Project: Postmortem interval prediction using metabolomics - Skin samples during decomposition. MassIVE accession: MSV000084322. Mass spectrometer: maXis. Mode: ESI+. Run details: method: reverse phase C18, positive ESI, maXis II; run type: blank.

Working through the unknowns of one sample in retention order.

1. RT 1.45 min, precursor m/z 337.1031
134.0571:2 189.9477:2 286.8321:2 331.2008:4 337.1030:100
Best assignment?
Composition C18H18NaO5+; not identified further. Another ion of the same compound would help confirm this.

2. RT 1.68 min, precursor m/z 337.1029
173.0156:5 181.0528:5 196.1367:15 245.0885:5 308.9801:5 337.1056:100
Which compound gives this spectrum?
Tentative composition C20H17O5+. A better scan would help confirm this.

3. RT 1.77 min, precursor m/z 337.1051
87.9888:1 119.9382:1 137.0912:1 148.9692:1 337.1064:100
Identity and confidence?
Tentative composition C20H17O5+. A better scan would help confirm this.

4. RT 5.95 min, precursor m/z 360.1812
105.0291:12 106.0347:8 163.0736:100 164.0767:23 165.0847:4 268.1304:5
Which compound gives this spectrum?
Composition C20H26NO5+; not identified further. A better scan would help confirm this. Some main peaks are unassigned, so the spectrum may be mixed.

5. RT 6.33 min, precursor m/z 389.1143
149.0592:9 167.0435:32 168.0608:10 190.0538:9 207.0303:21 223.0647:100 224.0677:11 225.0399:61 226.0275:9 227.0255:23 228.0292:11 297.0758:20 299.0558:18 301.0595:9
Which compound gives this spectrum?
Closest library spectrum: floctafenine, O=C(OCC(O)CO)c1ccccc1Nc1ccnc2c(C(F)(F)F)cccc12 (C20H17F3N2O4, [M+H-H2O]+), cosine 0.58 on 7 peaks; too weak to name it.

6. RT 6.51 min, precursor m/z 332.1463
148.9980:8 149.0243:6(C8H5O3+) 149.0605:100(C9H9O2+) 150.0543:13(C8H8NO2+) 150.0703:12 151.0598:6 190.8205:5 275.1321:8 307.1849:8 308.9357:5 310.0752:9 315.1154:8
Which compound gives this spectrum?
Likely formula C18H18O5 ([M+NH4]+, ion C18H22NO5+). A better scan would help confirm this.
Candidates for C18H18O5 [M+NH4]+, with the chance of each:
- 43% Diethylene glycol dibenzoate, O=C(OCCOCCOC(=O)c1ccccc1)c1ccccc1
- 57% none of these

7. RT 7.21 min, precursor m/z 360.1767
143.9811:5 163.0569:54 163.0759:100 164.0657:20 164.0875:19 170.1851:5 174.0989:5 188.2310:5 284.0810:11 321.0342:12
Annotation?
Tentative composition C20H26NO5+. A better scan would help confirm this. Some main peaks are unassigned, so the spectrum may be mixed.

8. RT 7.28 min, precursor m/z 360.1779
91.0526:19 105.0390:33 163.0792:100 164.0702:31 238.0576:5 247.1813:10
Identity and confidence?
Composition C20H26NO5+; not identified further. A better scan would help confirm this. Some main peaks are unassigned, so the spectrum may be mixed.

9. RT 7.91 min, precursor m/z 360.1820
105.0347:16(C7H5O+) 163.0771:100(C10H11O2+) 163.1056:17 164.0842:30 179.0949:9 245.0856:5 319.1768:6
What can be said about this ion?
Tentatively Di(propylene glycol) dibenzoate, CC(COCC(C)OC(=O)c1ccccc1)OC(=O)c1ccccc1 (C20H22O5, [M+NH4]+). Class: Benzene and substituted derivatives.
Candidates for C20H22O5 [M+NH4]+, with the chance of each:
- 60% Di(propylene glycol) dibenzoate, CC(COCC(C)OC(=O)c1ccccc1)OC(=O)c1ccccc1
- 14% 2-(2-benzoyloxypropoxy)propyl benzoate, CC(COC(=O)c1ccccc1)OCC(C)OC(=O)c1ccccc1
- 6% 2-(1-benzoyloxypropan-2-yloxy)propyl benzoate, CC(COC(=O)c1ccccc1)OC(C)COC(=O)c1ccccc1
- 4% 3-(3-benzoyloxypropoxy)propyl benzoate, O=C(OCCCOCCCOC(=O)c1ccccc1)c1ccccc1
- 16% none of these

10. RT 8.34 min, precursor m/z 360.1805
98.0703:11 145.0681:8 163.0756:100(C10H11O2+) 164.0781:16 207.1558:11 217.0691:7 221.1158:8(C13H17O3+) 260.8530:6
Which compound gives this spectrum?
Tentative composition C20H26NO5+.

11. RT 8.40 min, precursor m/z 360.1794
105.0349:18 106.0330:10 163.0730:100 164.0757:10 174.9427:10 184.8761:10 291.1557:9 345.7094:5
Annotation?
Composition C20H26NO5+; not identified further. A better scan would help confirm this. Some main peaks are unassigned, so the spectrum may be mixed.

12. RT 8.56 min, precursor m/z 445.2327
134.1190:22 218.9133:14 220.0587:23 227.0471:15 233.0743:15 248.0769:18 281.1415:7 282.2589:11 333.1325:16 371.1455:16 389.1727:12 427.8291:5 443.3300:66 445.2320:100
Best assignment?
Precursor loses C4H8 to 389.1727. By mass alone: 134.1190 C6H16NO2+.

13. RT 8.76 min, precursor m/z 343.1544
99.0470:10 105.0394:10 107.9685:8 162.9998:6 163.0750:100(C10H11O2+) 164.0788:15 183.0848:6 198.0314:7 202.0759:9 228.1080:5 264.1605:4
What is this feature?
Tentatively Di(propylene glycol) dibenzoate, CC(COCC(C)OC(=O)c1ccccc1)OC(=O)c1ccccc1 (C20H22O5, [M+H]+).
Candidates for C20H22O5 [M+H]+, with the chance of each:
- 68% Di(propylene glycol) dibenzoate, CC(COCC(C)OC(=O)c1ccccc1)OC(=O)c1ccccc1
- 32% none of these

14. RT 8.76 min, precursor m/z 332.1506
105.0358:26 106.0358:5 147.0492:16 149.0220:20(C8H5O3+) 149.0589:100(C9H9O2+ (piece *CCOC(=O)c1ccccc1)) 150.0416:15(C4H8NO5+) 150.0626:37 219.1579:6 257.8610:6 258.8819:18
Which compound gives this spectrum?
Likely Diethylene glycol dibenzoate, O=C(OCCOCCOC(=O)c1ccccc1)c1ccccc1 (C18H18O5, [M+NH4]+). A better scan would help confirm this.
Candidates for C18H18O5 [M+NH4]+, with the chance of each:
- 79% Diethylene glycol dibenzoate, O=C(OCCOCCOC(=O)c1ccccc1)c1ccccc1
- 21% none of these

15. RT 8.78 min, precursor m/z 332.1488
85.1022:33(C6H13+) 145.1000:42(C11H13+) 149.0587:100(C9H9O2+) 150.0658:16 171.8525:8 315.1234:38(C18H19O5+ loss of NH3)
What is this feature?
Tentative composition C18H22NO5+.
Candidates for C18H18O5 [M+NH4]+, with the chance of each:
- 18% Diethylene glycol dibenzoate, O=C(OCCOCCOC(=O)c1ccccc1)c1ccccc1
- 82% none of these
